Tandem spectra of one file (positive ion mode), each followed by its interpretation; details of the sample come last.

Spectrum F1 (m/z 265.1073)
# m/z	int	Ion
99.0440	27	C5H7O2+
105.0700	13	C8H9+
107.0856	14	C8H11+
109.0646	13	C7H9O+
117.0699	18	C9H9+
121.1009	28	C9H13+
135.1167	13	C10H15+
145.0648	58	C10H9O+
145.1012	13	C11H13+
147.0800	15	C10H11O+
159.0803	13	C11H11O+
161.0960	16	C11H13O+
163.1121	23	C11H15O+
173.0596	100	C11H9O2+ (C3H8O3 lost)
181.1222	17	C11H17O2+ (C3O3 lost)
187.1116	13	C13H15O+ (CH2O4 lost)
190.0625	37	C11H10O3+•
203.0701	15	C12H11O3+ (C2H6O2 lost)
205.0860	48	C12H13O3+ (C2H4O2 lost)
205.1219	19
217.0860	53	C13H13O3+ (CH4O2 lost)
247.1330	22
Best ion formula, uncertain: C14H17O5+. (p = 0.82). RT 218 s.

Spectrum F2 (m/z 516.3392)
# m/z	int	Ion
87.0441	34	C4H7O2+
89.0598	100	C4H9O2+
95.0490	5	C6H7O+
99.0436	2
117.0909	3
131.0701	7	C6H11O3+
133.0859	43	C6H13O3+
175.0961	3
177.1119	10	C8H17O4+
191.0336	2
401.9814	2
405.8929	3
471.3042	2
516.3381	5	C23H50NO11+ precursor
Best ion formula, uncertain: C23H50NO11+. (p = 0.67). RT 219 s.
Chance of each structure for C23H46O11 [M+NH4]+: 15% C=CCOCCOCCOCCOCCOCCOCCOCCOCCOCCOCCO; 7% C=C(C)OCCOCCOCCOCCOCCOCCOCCOCCOCCOCCO (in silico); 78% not listed

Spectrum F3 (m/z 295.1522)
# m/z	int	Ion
81.0699	7	C6H9+
93.0700	8	C7H9+
95.0856	7	C7H11+
97.0651	7	C6H9O+
99.0439	14	C5H7O2+
107.0855	8	C8H11+
109.0647	8	C7H9O+
121.1011	7	C9H13+
123.0803	8	C8H11O+
125.0596	11	C7H9O2+
125.0960	19	C8H13O+
127.0753	6	C7H11O2+
127.1118	10	C8H15O+
149.0962	8	C10H13O+
153.0910	10	C9H13O2+
167.1066	8	C10H15O2+
205.1200	12	C11H18NaO2+ (C3H6O3 lost)
209.1169	16	C12H17O3+ (C2H7NaO2 lost)
237.0907	13
249.1098	45	C12H18NaO4+ (C2H6O lost)
277.1799	10
295.1518	100	C14H24NaO5+ precursor
Best ion formula, uncertain: C14H24NaO5+. This ion alone may not settle the call. (p = 0.64). RT 219 s.

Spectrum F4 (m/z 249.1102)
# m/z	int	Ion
81.0701	13	C6H9+
93.0698	16	C7H9+
99.0440	16	C5H7O2+
105.0698	18	C8H9+
107.0856	21	C8H11+
109.0651	16	C7H9O+
119.0858	19	C9H11+
121.0648	16	C8H9O+
121.1012	21	C9H13+
123.0803	15	C8H11O+
131.0856	18	C10H11+
133.1014	15	C10H13+
145.1012	30	C11H13+
147.1168	28	C11H15+
163.1118	28	C11H15O+ (CH3NaO3 lost)
171.1169	21
173.0955	19	C12H13O+ (H5NaO3 lost)
189.1274	25
191.1068	32	C12H15O2+ (H3NaO2 lost)
213.1268	14
231.1379	30
249.1104	100	C12H18NaO4+ precursor
Ion C12H18NaO4+, likely [M+Na]+ of C12H18O4; structure open. This ion alone may not settle the call. (p = 0.71). RT 223 s.

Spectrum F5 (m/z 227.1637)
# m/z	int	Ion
85.0648	15	C5H9O+
93.0700	20	C7H9+
95.0492	28	C6H7O+
97.1011	15	C7H13+
99.0803	23	C6H11O+
107.0856	22	C8H11+
109.0646	15	C7H9O+
109.1011	67	C8H13+
121.1009	18	C9H13+
123.0441	16	C7H7O2+
123.0803	50	C8H11O+
125.0962	36	C8H13O+
127.1117	17	C8H15O+
133.1009	24	C10H13+ (C3H10O3 lost)
140.0468	100
151.1117	48	C10H15O+ (C3H8O2 lost)
155.0702	37	C8H11O3+ (C5H12 lost)
167.0701	15
173.1324	18	C13H17+ (3 H2O lost)
181.0495	32
191.1427	19	C13H19O+ (2 H2O lost)
209.1530	35	C13H21O2+ (H2O lost)
Ion C13H23O3+, likely [M+H]+ of C13H22O3; structure open. (p = 0.85). RT 225 s.
Chance of each structure for C13H22O3 [M+H]+: 18% 6,6-dimethyl-2,5,10-undecanetrione, CC(=O)CCCC(C)(C)C(=O)CCC(C)=O; 82% not listed

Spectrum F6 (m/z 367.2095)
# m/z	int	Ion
81.0699	12	C6H9+
93.0699	7	C7H9+
95.0493	6	C6H7O+
95.0856	8	C7H11+
99.0440	9	C5H7O2+
105.0703	6	C8H9+
107.0854	8	C8H11+
109.0651	7	C7H9O+
109.1014	6	C8H13+
111.0808	6	C7H11O+
119.0859	6	C9H11+
123.0425	6	C5H8NaO2+
123.0808	6	C8H11O+
125.0960	7	C8H13O+
145.1017	6	C11H13+
163.1123	6	C11H15O+
165.0905	6	C10H13O2+
267.1569	10	C13H24NaO4+
275.2010	11	C18H27O2+ (H5NaO4 lost)
307.1870	8	C16H28NaO4+ (C2H4O2 lost)
349.2013	10
367.2108	100	C18H32NaO6+ precursor
Best ion formula, uncertain: C18H32NaO6+. A better scan would help confirm this. (p = 0.79). RT 226 s.

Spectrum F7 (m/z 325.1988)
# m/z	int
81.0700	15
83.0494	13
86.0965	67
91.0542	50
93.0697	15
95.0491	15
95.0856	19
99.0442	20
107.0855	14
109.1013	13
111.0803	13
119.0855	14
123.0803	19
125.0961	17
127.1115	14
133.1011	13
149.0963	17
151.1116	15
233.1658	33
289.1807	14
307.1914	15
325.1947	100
By mass alone: 133.1011 C10H13+, 127.1115 C8H15O+, 125.0961 C8H13O+, 123.0803 C8H11O+, 119.0855 C9H11+, 111.0803 C7H11O+, 109.1013 C8H13+, 107.0855 C8H11+, 99.0442 C5H7O2+, 95.0856 C7H11+, 95.0491 C6H7O+, 93.0697 C7H9+, 91.0542 C7H7+, 86.0965 C5H12N+, 83.0494 C5H7O+, 81.0700 C6H9+. Often a marker: 91.0542 (benzyl or tropylium), 86.0965 (leucine or isoleucine immonium); isomers are possible. RT 227 s.

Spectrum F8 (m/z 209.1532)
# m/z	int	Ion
93.0335	23	C6H5O+
93.0698	39	C7H9+
95.0855	28	C7H11+
99.0439	20	C5H7O2+
106.0413	47	C7H6O+•
107.0855	31	C8H11+
109.0648	21	C7H9O+
121.0648	81	C8H9O+ (C5H12O lost)
121.1011	26	C9H13+ (C4H8O2 lost)
123.0803	43	C8H11O+ (C5H10O lost)
125.0597	54	C7H9O2+ (C6H12 lost)
133.1009	20	C10H13+ (C3H8O2 lost)
135.0806	23	C9H11O+ (C4H10O lost)
145.1011	22	C11H13+ (C2H8O2 lost)
149.0597	100
149.0960	34	C10H13O+ (C3H8O lost)
151.1117	46	C10H15O+ (C3H6O lost)
153.0911	32	C9H13O2+ (C4H8 lost)
163.1116	31	C11H15O+ (C2H6O lost)
177.0547	47
181.0856	23
209.1533	40	C13H21O2+ precursor
Ion C13H21O2+, likely [M+H]+ of C13H20O2; structure open. (p = 0.89). RT 229 s.

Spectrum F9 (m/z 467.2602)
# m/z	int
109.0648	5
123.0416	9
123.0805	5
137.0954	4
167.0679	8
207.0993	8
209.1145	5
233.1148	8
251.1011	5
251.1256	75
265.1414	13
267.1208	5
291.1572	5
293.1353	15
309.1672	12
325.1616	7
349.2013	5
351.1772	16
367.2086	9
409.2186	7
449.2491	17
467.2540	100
Ranked ion formulas (unconfirmed): C23H40NaO8+ (score 0.31, explains 90%). Losses from the precursor: H2O to 449.2491. By mass alone: 123.0805 C8H11O+, 109.0648 C7H9O+. RT 232 s.

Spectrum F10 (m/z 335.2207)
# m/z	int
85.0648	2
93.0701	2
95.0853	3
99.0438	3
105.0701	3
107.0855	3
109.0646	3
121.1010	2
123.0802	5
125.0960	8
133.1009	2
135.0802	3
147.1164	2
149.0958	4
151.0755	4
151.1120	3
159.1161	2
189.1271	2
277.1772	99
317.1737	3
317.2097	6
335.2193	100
By mass alone: 125.0960 C8H13O+, 123.0802 C8H11O+. RT 233 s.

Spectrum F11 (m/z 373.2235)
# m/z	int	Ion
79.0544	18	C6H7+
81.0701	11	C6H9+
83.0856	100	C6H11+
93.0697	11	C7H9+
95.0856	5	C7H11+
97.1012	48	C7H13+
107.0854	17	C8H11+
111.0804	44	C7H11O+
121.0647	4
125.0960	47	C8H13O+
129.0907	14	C7H13O2+
135.0802	4
139.0751	12	C8H11O2+
143.1064	5	C8H15O2+
157.0861	14	C8H13O3+
175.0965	48	C8H15O4+
189.1122	15	C9H17O4+
199.1329	4
213.1121	4	C11H17O4+
245.1384	5	C12H21O5+
355.2191	4
373.2271	28
Best ion formula, uncertain: C19H33O7+. A better scan would help confirm this. (p = 0.73). RT 234 s.

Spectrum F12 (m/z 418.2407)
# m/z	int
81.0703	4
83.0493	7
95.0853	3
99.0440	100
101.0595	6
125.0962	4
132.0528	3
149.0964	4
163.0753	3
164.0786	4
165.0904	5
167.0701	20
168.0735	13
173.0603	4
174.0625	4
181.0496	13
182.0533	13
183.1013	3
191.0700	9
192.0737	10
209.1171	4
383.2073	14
By mass alone: 101.0595 C5H9O2+, 99.0440 C5H7O2+, 83.0493 C5H7O+. RT 235 s.

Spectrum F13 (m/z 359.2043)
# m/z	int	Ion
79.0544	9	C6H7+
81.0700	7	C6H9+
83.0493	2
83.0856	9	C6H11+
97.1012	23	C7H13+
107.0855	11	C8H11+
125.0959	21	C8H13O+
137.0597	15	C8H9O2+
143.1064	5	C8H15O2+
177.0883	100
199.1325	3
207.0989	27
283.1520	3
Best ion formula, uncertain: C16H32NaO7+. The call may need more than this one scan. (p = 0.59). RT 236 s.

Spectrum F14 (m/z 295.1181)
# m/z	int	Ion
81.0700	22	C6H9+
93.0699	22	C7H9+
95.0492	17	C6H7O+
95.0856	33	C7H11+
97.0649	19	C6H9O+
107.0854	19	C8H11+
119.0854	17	C9H11+
121.1012	19	C9H13+
123.0803	20	C8H11O+
125.0597	50	C7H9O2+
125.0961	17	C8H13O+
127.1116	24	C8H15O+
135.1168	17	C10H15+
151.1115	18	C10H15O+
163.1115	25	C11H15O+
167.0700	52	C9H11O3+
181.1222	17	C11H17O2+
191.1061	22	C12H15O2+
209.1172	100	C12H17O3+ (C3H2O3 lost)
221.1171	29	C13H17O3+ (C2H2O3 lost)
277.1800	17
295.1174	42	C15H19O6+ precursor
Best ion formula, uncertain: C15H19O6+. (p = 0.79). RT 236 s.
Chance of each structure for C15H18O6 [M+H]+: 11% Tutin, C=C(C)C1C2OC(=O)C1C1(O)C3OC3C3(CO3)C1(C)C2O; 4% Corianin, C=C(C)C1C2OC(=O)C1C1(O)C3OC3C3(O)COC2C31C; 85% not listed

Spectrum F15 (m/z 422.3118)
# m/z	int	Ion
79.9745	13
81.0699	20	C6H9+
91.0065	14
93.0700	17	C7H9+
98.1030	11
109.0647	13	C7H9O+
109.1011	46	C8H13+
111.0800	13	C7H11O+
119.8849	12
122.0607	15
125.0964	14	C8H13O+
155.1067	17	C9H15O2+
156.9662	13
173.1172	36	C9H17O3+
229.1437	100	C12H21O4+
239.2345	15
269.1750	14
314.1139	14
364.2187	19
404.2486	28
Ion C21H44NO7+, likely [M+NH4]+ of C21H40O7; structure open. Class: Fatty Acyls. (p = 0.86). RT 238 s.

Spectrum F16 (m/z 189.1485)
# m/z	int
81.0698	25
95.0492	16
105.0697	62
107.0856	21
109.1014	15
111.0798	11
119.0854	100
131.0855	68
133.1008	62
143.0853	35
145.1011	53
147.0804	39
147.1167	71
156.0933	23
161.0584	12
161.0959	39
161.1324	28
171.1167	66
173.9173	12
Ion C10H21O3+, likely [M+H]+ of C10H20O3; structure open. RT 239 s.

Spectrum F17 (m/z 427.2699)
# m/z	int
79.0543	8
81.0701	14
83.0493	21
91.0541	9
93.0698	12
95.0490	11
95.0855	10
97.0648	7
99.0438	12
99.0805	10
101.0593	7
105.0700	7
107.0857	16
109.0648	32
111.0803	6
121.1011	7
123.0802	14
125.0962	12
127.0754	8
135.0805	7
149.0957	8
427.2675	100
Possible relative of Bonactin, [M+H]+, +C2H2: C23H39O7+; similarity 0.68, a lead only. Ranked ion formulas (unconfirmed): C23H39O7+ (score 0.64, explains 100%). Assuming C23H39O7+: main product ions: 149.0957 C10H13O+, 135.0805 C9H11O+, 127.0754 C7H11O2+, 125.0962 C8H13O+, 123.0802 C8H11O+, 121.1011 C9H13+, 111.0803 C7H11O+, 109.0648 C7H9O+, 107.0857 C8H11+, 105.0700 C8H9+, 101.0593 C5H9O2+, 99.0805 C6H11O+, 99.0438 C5H7O2+, 97.0648 C6H9O+, 95.0855 C7H11+, 95.0490 C6H7O+, 93.0698 C7H9+, 91.0541 C7H7+, 83.0493 C5H7O+, 81.0701 C6H9+, 79.0543 C6H7+. RT 240 s.

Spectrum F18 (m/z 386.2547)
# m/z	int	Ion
95.0856	9	C7H11+
99.0443	25	C5H7O2+
101.0597	18	C5H9O2+
107.0856	13	C8H11+
119.0851	9	C9H11+
123.0803	15	C8H11O+
125.0601	10	C7H9O2+
125.0959	15	C8H13O+
133.1010	9	C10H13+
147.1168	9	C11H15+
149.0960	14	C10H13O+
153.0909	8	C9H13O2+
167.1066	16	C10H15O2+
183.1016	19	C10H15O3+
189.1272	13	C13H17O+
195.1013	18	C11H15O3+
209.1169	18	C12H17O3+
251.1633	11	C15H23O3+
293.1742	23	C17H25O4+ (C3H11NO2 lost)
315.1962	16	C20H27O3+ (H9NO3 lost)
333.2054	38	C20H29O4+ (2 H2O + NH3 lost)
351.2168	100	C20H31O5+ (H2O + NH3 lost)
Best ion formula, uncertain: C20H36NO6+. (p = 0.85). RT 241 s.

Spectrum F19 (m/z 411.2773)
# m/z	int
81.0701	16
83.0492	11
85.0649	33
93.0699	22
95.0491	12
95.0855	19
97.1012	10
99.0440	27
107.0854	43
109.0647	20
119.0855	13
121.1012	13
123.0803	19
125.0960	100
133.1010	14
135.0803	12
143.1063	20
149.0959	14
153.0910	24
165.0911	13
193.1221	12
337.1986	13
Ranked ion formulas (unconfirmed): C22H40N2O3P+ (score 0.21, explains 96%); C20H43O6S+ (score 0.14, explains 96%). By mass alone: 165.0911 C10H13O2+, 149.0959 C10H13O+, 143.1063 C8H15O2+, 135.0803 C9H11O+, 133.1010 C10H13+, 125.0960 C8H13O+, 123.0803 C8H11O+, 121.1012 C9H13+, 119.0855 C9H11+, 109.0647 C7H9O+, 107.0854 C8H11+, 99.0440 C5H7O2+, 97.1012 C7H13+, 95.0855 C7H11+, 95.0491 C6H7O+, 93.0699 C7H9+, 85.0649 C5H9O+, 83.0492 C5H7O+, 81.0701 C6H9+. RT 241 s.

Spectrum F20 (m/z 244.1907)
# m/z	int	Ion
81.0699	19	C6H9+
83.0857	14	C6H11+
95.0854	20	C7H11+
97.1012	6	C7H13+
105.0698	7	C8H9+
106.0733	12
107.0857	10	C8H11+
109.1011	7	C8H13+
121.1011	9	C9H13+
123.0803	36	C8H11O+
124.0838	52
133.0647	6	C9H9O+
151.0754	22
152.0786	53
163.1480	22	C12H19+ (CH7NO3 lost)
166.8892	6
180.1746	50	C12H22N+ (CH2O2 + H2O lost)
181.1585	7	C12H21O+ (CH5NO2 lost)
183.1741	37	C12H23O+ (CH3NO2 lost)
186.1349	7
198.1862	7
226.1803	100	C13H24NO2+ (H2O lost)
Ion C13H26NO3+, likely [M+H]+ of C13H25NO3; structure open. (p = 0.80). RT 244 s.

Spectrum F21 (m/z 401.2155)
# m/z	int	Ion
79.0543	13	C6H7+
83.0857	100	C6H11+
93.0698	10	C7H9+
97.1012	60	C7H13+
107.0854	17	C8H11+
111.0440	11	C6H7O2+
111.0805	41	C7H11O+
125.0961	72	C8H13O+
129.0543	13	C6H9O3+
129.0909	9	C7H13O2+
135.0806	9	C9H11O+
139.0753	7	C8H11O2+
151.0390	11	C8H7O3+
157.0861	18	C8H13O3+
175.0965	44	C8H15O4+
189.1122	42	C9H17O4+
201.1121	10	C10H17O4+
213.1122	22	C11H17O4+
227.1276	20	C12H19O4+
249.1122	7
383.2077	10	C20H31O7+ (H2O lost)
401.2189	61	C20H33O8+ precursor
Best ion formula, uncertain: C20H33O8+. (p = 0.70). RT 245 s.

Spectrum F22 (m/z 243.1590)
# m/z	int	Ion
79.0544	6	C6H7+
81.0701	6	C6H9+
95.0855	17	C7H11+
105.0699	22	C8H9+
107.0855	3
123.0804	100	C8H11O+
133.0647	10	C9H9O+
151.0753	100
185.1326	2
197.1170	8	C11H17O3+ (C2H6O lost)
225.1630	2
Ion C13H23O4+, likely [M+H]+ of C13H22O4; structure open. (p = 0.92). RT 245 s.

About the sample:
Source given for the study: Homo sapiens
MS platform: Q Exactive
Sample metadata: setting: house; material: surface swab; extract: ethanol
Title: Homechem LCMS data
